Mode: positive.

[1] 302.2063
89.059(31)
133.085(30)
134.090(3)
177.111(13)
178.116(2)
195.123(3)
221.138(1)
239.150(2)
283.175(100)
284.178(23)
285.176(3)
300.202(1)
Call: Reads as magnesium adduct ion (MgC16H31O2Na+). (p = 0.53). Elutes at 131 s.

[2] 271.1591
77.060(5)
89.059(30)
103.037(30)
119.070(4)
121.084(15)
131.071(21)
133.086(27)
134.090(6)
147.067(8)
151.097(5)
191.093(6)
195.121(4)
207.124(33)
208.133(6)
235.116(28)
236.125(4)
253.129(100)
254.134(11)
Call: No formula scored well. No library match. Elutes at 112 s.

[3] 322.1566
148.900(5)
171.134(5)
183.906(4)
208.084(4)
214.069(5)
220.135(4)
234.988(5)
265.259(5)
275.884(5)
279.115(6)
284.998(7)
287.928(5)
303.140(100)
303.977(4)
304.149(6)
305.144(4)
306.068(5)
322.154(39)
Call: Ion formula probably C19H20N3O2+. A better scan would help confirm this. Elutes at 121 s.

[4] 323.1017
132.042(6)
145.017(8)
163.027(12)
176.957(7)
189.044(6)
207.055(18) <C13H7N2O+ (loss of C5H8O3)>
209.049(9)
225.073(7)
233.072(28)
238.069(6)
251.078(21)
277.026(9)
277.097(100) <C17H13N2O2+ (loss of CH2O2)>
278.096(15)
295.108(20) <C17H15N2O3+ (loss of CO)>
296.006(6)
320.914(6)
323.103(13) <C18H15N2O4+ precursor>
Call: Ion formula probably C18H15N2O4+. A better scan would help confirm this. (p = 0.76). Elutes at 109 s.

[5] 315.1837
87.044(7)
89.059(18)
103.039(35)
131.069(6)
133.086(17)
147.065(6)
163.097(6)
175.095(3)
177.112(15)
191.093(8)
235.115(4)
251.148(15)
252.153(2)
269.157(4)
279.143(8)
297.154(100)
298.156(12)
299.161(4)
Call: Reads as magnesium adduct ion (MgC15H31O3S+). (p = 0.50). Elutes at 132 s.

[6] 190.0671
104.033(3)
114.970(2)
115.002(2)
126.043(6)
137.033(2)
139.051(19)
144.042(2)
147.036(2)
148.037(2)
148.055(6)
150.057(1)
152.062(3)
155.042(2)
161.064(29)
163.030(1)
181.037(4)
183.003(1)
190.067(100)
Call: Losses from the precursor: C2H2O to 148.055. No formula scored well. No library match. Elutes at 143 s.

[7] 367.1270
141.883(5)
172.074(6) <C11H10NO+ (loss of C7H8F3NO2)>
189.040(23) <C8H6F3NO+•>
207.056(8)
213.998(5)
223.054(8) <C15H8FO+ (loss of C3H10F2N2O2)>
225.062(5) <C11H8F3N2+ (loss of C7H10O3)>
233.072(11)
235.145(7)
238.241(6)
251.082(26) <C12H12FN2O3+ (loss of C6H6F2)>
277.097(32) <C14H14FN2O3+ (loss of C4H4F2)>
321.121(100) <C17H16F3N2O+ (loss of CH2O2)>
322.126(8)
323.116(11)
339.227(5)
365.138(6)
365.178(9)
Call: Likely formula C18H17F3N2O3 ([M+H]+, ion C18H18F3N2O3+). A better scan would help confirm this. (p = 0.80). Elutes at 128 s.
Structure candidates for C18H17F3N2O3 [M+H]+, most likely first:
  Ridogrel, O=C(O)CCCCON=C(c1cccnc1)c1cccc(C(F)(F)F)c1 (0.25)
  not listed (0.75)

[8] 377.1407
130.077(1)
207.060(2)
221.064(1) <C8H13O7+ (loss of C6H13NaO3)>
224.078(1)
227.199(1)
233.069(2)
245.128(1)
251.080(3)
261.128(1)
277.100(4)
319.137(15) <C14H23O8+ (loss of H3NaO2)>
320.133(1)
321.129(2)
324.173(1)
335.145(1)
360.085(1)
366.417(1)
377.141(100) <C14H26NaO10+ precursor>
Call: Ion formula probably C14H26NaO10+. A better scan would help confirm this. (p = 0.90). Elutes at 143 s.

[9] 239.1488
84.959(5)
89.060(80) <C4H9O2+ (loss of C6H14O4)>
107.043(5)
109.970(4)
133.085(70)
147.079(6)
163.093(7)
165.052(6)
175.931(5)
177.022(6)
177.112(19)
195.124(13)
207.068(5)
210.919(5)
217.035(6)
221.008(6)
224.907(5)
239.149(100) <C10H23O6+ precursor>
Call: [M+H]+ of C10H22O6, probably pentaethylene glycol, OCCOCCOCCOCCOCCO. Class: Organooxygen compounds. A better scan would help confirm this. (p = 0.83). Elutes at 105 s.
Structure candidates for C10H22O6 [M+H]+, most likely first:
  pentaethylene glycol, OCCOCCOCCOCCOCCO (0.83)
  not listed (0.17)

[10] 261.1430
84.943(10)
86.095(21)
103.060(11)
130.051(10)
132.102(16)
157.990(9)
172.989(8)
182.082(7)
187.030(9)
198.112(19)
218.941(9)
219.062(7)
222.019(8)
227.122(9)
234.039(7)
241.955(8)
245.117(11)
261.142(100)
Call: Ion formula probably C11H21N2O5+. A better scan would help confirm this. Elutes at 90 s.

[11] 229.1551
78.944(14)
86.098(8)
109.101(8) <C8H13+ (loss of C3H8N2O3)>
116.070(100) <C5H10NO2+ (loss of C6H11NO)>
119.085(12) <C9H11+ (loss of C2H10N2O3)>
128.065(8)
149.093(8)
150.966(7)
159.963(8)
163.937(8)
165.044(8)
184.932(8)
204.968(12)
206.928(9)
209.986(8)
218.031(8)
218.765(12)
229.153(56) <C11H21N2O3+ precursor>
Call: Likely formula C11H20N2O3 ([M+H]+, ion C11H21N2O3+). A better scan would help confirm this. (p = 0.93). Elutes at 93 s.
Structure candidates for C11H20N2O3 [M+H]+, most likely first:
  H-Ile-Pro-OH, CCC(C)C(N)C(=O)N1CCCC1C(=O)O (0.17)
  Leucylproline, CC(C)CC(N)C(=O)N1CCCC1C(=O)O (0.13)
  not listed (0.70)

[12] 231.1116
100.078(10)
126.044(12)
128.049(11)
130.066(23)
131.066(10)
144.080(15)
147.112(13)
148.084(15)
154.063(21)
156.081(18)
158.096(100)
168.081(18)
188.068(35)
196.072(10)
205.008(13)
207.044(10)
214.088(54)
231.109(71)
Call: Fragments with one fitting formula: 158.096 C11H12N+, 156.081 C11H10N+, 144.080 C10H10N+, 128.049 C9H6N+. No formula scored well. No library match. Elutes at 133 s.

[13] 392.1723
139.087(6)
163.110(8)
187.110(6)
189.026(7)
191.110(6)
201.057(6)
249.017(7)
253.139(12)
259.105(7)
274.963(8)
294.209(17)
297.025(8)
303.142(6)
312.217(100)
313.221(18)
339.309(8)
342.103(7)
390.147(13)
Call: Fragments with one fitting formula: 139.087 C7H11N2O+. No formula scored well. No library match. Elutes at 135 s.

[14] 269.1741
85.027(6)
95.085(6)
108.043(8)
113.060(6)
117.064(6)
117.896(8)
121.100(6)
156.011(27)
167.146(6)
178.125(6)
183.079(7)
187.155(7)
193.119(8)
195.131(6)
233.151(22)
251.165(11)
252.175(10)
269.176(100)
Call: Fragments with one fitting formula: 95.085 C7H11+, 85.027 C4H5O2+. No formula scored well. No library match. Elutes at 147 s.

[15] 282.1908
89.059(44) <C4H9O2+ (loss of C8H19NO4)>
109.102(5)
125.065(5)
133.086(51)
134.090(6)
135.103(6) <C9H13N+•>
136.040(5)
171.042(5)
177.112(44)
188.947(5)
202.050(5)
203.131(9)
228.120(6)
239.149(5) <C10H23O6+ (loss of C2H5N)>
260.090(6)
265.165(38)
274.711(6)
282.191(100) <C12H28NO6+ precursor>
Call: Ion formula probably C12H28NO6+. (p = 0.86). Elutes at 145 s.

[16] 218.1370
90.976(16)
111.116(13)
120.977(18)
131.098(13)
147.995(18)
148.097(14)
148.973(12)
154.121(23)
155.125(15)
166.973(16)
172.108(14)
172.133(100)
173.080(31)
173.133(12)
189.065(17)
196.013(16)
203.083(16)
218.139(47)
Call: Losses from the precursor: CH2O2 + H2O to 154.121. Fragments with one fitting formula: 172.133 C9H18NO2+, 148.097 C6H14NO3+, 111.116 C8H15+. No formula scored well. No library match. Elutes at 113 s.

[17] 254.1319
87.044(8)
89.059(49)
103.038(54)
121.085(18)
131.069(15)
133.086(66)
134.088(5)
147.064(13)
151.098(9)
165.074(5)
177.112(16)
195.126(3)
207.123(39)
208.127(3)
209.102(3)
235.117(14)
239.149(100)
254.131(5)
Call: No formula scored well. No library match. Elutes at 110 s.

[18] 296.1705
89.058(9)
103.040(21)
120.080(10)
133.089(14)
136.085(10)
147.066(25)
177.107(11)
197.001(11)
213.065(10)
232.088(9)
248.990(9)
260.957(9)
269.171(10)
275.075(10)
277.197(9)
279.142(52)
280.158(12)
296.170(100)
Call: Ion formula probably C12H26NO7+. A better scan would help confirm this. Elutes at 146 s.

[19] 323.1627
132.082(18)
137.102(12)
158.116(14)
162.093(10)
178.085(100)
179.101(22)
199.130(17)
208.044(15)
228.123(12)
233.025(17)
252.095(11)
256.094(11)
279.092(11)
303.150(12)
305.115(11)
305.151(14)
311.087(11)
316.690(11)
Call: Losses from the precursor: H2O to 305.151. No formula scored well. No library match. Elutes at 136 s.

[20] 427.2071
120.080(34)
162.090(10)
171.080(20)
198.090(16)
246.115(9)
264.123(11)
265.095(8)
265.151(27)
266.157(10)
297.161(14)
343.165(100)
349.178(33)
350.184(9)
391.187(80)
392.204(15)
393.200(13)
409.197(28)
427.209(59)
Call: Losses from the precursor: H2O to 409.197. Fragments with one fitting formula: 120.080 C8H10N+. Often a marker: 120.080 (phenylalanine immonium); isomers are possible. No formula scored well. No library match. Elutes at 128 s.

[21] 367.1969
86.096(8)
89.059(89) <C4H9O2+>
92.050(8)
103.039(17) <C4H7O3+>
133.086(100)
147.065(11) <C6H11O4+>
150.083(8)
169.058(8)
177.113(40)
191.079(9)
210.000(8)
221.137(29) <C10H21O5+ (loss of C6H10O4)>
233.115(8)
239.148(9) <C10H23O6+ (loss of C6H8O3)>
288.111(16)
320.134(10)
347.129(9)
362.158(9)
Call: Ion formula probably C16H31O9+. (p = 0.74). Elutes at 148 s.

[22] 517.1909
143.049(8)
215.004(8) <C4H7O10+>
231.194(9) <C13H27O3+>
234.058(7)
261.134(7)
303.117(8)
319.059(8)
337.029(8)
349.117(9)
371.180(8)
437.073(8)
437.234(100) <C18H38NaO10+ (loss of SO3)>
438.243(52)
448.031(9)
462.140(7)
470.276(7)
515.217(23)
515.282(8)
Call: Ion formula probably C18H38NaO13S+. This ion alone may not settle the call. (p = 0.63). Elutes at 146 s.

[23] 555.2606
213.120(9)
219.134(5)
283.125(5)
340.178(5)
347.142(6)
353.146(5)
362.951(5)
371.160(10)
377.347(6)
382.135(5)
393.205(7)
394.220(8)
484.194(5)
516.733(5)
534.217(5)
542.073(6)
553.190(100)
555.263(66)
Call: Ion formula probably C22H44NaO14+. This ion alone may not settle the call. Elutes at 144 s.

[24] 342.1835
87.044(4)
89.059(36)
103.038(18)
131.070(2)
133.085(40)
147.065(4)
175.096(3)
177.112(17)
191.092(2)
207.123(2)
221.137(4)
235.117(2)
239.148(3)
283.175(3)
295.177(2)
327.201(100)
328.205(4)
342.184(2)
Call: Reads as magnesium adduct ion (MgC18H28N3S+). (p = 0.64). Elutes at 142 s.

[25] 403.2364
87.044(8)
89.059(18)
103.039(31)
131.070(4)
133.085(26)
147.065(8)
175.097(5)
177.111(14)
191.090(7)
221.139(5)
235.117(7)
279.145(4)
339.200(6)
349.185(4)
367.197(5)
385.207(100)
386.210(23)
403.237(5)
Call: Reads as magnesium adduct ion (MgC14H36N4O6Na+). (p = 0.73). Elutes at 150 s.

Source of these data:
Organism or sample type: Homo sapiens
Instrument: maXis impact HD
Material: stool (fecal swab)
Extract: 90% ethanol-water
Method: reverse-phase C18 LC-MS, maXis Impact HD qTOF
Study: American Gut Phase 1 - Metabolomics
